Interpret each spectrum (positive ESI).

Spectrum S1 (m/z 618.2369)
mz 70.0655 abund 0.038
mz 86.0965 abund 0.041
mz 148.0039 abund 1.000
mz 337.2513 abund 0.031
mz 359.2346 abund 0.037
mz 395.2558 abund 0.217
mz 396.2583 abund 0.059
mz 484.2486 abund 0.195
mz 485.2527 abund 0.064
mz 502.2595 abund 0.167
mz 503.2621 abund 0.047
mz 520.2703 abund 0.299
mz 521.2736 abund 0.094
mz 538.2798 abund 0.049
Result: Tentatively 3-Sulfocholyltaurine, CC(CCC(=O)NCCS(=O)(=O)O)C1CCC2C3C(O)CC4CC(OS(=O)(=O)O)CCC4(C)C3CC(O)C12C or a related isomer (C26H45NO10S2, [M+Na]+). Class: Steroids and steroid derivatives. Confidence 0.52. Eluted at 3.2 min.
Candidates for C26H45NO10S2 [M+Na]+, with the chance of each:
- 3-Sulfocholyltaurine, CC(CCC(=O)NCCS(=O)(=O)O)C1CCC2C3C(O)CC4CC(OS(=O)(=O)O)CCC4(C)C3CC(O)C12C, p=14%
- CC(CCC(=O)NCCS(=O)(=O)O)C1CCC2C3C(OS(=O)(=O)O)CC4CC(O)CCC4(C)C3CC(O)C12C, p=9%
- CC(CCC(=O)NCCS(=O)(=O)O)C1CCC2C3C(OS(=O)(=O)O)C(O)C4CC(O)CCC4(C)C3CCC12C, p=7%
- not listed, p=70%

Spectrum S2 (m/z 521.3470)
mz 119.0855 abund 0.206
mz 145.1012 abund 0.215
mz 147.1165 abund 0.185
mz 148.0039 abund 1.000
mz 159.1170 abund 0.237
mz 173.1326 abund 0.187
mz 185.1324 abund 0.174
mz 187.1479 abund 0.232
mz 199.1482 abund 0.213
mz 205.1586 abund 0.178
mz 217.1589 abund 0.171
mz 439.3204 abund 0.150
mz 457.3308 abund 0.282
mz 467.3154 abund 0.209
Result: The ion is C30H49O7+. Confidence 0.97. Eluted at 3.2 min.

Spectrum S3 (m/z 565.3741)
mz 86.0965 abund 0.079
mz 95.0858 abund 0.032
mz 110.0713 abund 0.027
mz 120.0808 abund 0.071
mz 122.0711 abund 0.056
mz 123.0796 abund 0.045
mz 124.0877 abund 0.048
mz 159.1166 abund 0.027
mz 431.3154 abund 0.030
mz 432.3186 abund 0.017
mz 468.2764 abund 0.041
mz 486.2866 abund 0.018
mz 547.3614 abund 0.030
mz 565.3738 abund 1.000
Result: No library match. Formula candidates: C33H49N4O4+ 0.11. Fragments with one fitting formula: 159.1166 C12H15+, 120.0808 C8H10N+, 95.0858 C7H11+, 86.0965 C5H12N+. Often a marker: 120.0808 (phenylalanine immonium), 86.0965 (leucine or isoleucine immonium); isomers are possible. Eluted at 3.3 min.

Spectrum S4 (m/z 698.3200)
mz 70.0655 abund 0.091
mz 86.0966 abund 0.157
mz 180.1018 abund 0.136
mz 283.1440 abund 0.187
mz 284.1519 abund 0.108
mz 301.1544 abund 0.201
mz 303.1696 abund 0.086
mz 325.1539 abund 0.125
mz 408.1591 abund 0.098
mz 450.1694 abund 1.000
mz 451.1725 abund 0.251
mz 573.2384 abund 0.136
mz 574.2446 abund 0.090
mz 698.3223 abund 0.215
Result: Ion C35H48N5O8S+, likely [M+H]+ of C35H47N5O8S; structure open. Class: Tetrapyrroles and derivatives. Confidence 0.84. Eluted at 3.2 min.

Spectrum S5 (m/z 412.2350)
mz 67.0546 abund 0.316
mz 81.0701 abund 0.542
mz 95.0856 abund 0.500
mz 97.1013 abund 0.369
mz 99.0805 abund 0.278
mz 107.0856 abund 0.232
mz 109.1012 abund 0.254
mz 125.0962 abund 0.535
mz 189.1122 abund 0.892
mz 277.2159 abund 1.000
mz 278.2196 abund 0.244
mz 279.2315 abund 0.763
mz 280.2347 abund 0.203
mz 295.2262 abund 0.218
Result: Best ion formula, uncertain: C18H38NO7S+. Confidence 0.72. Eluted at 3.1 min.

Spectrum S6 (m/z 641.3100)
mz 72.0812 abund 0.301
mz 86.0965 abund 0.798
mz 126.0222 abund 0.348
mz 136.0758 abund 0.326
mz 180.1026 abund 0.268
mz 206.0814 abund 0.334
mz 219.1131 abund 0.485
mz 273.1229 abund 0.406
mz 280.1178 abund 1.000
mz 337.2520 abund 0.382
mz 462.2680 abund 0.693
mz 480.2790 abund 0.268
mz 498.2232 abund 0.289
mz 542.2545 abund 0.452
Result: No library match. No formula scored well. Fragments with one fitting formula: 86.0965 C5H12N+, 72.0812 C4H10N+. Often a marker: 86.0965 (leucine or isoleucine immonium); isomers are possible. Eluted at 3.2 min.

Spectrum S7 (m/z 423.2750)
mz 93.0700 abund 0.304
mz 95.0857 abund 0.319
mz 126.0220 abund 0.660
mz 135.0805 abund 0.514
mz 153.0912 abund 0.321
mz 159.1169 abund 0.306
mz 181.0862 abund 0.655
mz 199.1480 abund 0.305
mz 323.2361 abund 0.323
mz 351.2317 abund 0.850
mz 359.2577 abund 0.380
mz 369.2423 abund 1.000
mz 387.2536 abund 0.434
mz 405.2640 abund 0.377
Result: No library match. No formula scored well. Mass differences fit H2O to 405.2640, 2 H2O to 387.2536, 3 H2O to 369.2423, CH2O2 + H2O to 359.2577. Fragments with one fitting formula: 159.1169 C12H15+, 95.0857 C7H11+, 93.0700 C7H9+. Eluted at 3.3 min.

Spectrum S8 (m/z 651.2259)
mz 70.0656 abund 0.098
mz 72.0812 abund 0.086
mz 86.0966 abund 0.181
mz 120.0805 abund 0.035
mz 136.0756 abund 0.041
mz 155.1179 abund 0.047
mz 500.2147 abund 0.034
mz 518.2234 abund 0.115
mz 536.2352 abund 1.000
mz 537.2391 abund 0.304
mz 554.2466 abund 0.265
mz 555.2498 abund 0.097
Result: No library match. No formula scored well. Fragments with one fitting formula: 86.0966 C5H12N+, 72.0812 C4H10N+, 70.0656 C4H8N+. Often a marker: 86.0966 (leucine or isoleucine immonium); isomers are possible. Eluted at 3.2 min.

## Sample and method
Organism or sample type: Mus musculus
Acquired on: Q Exactive
Preparation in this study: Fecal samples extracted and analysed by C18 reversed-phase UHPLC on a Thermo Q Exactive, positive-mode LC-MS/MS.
Strain: C57BL/6N
Method: C18 RP UHPLC, Q Exactive, positive mode
Time: day 4 of sleep disruption
Latitude and longitude as deposited: 42.06 N, 87.67 W
Material: feces
Treatment: control (no sleep disruption)
Medium: high-fat diet
Project: ONR MouseStudy
Keywords: Sleep Disruption
